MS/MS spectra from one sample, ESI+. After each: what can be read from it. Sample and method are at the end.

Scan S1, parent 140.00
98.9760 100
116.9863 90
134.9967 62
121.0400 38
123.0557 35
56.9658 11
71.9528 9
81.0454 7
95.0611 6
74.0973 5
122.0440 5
Likely inorganic or metal-containing ion. This scan alone may not settle the call. Estimated probability 0.75. Eluted at 9.8 min.

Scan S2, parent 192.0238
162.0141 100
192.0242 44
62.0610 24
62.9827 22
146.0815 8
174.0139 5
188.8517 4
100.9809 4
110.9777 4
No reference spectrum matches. No confident formula. Eluted at 9.8 min.

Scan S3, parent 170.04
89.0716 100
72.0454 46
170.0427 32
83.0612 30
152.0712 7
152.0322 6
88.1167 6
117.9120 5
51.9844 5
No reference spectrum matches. No confident formula. Fragments with one fitting formula: 83.0612 C4H7N2+. Eluted at 9.8 min.

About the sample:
Source: Mesorhizobium_sp
Mass spectrometer: Q Exactive
Preparation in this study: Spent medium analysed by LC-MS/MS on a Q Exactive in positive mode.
Sample metadata: treatment: bacterial isolate incubation in plant exudates; strain: URHA0056; method: Q Exactive, positive mode, LC-MS/MS; material: spent medium
Data set: Avena isolates exudates uptake
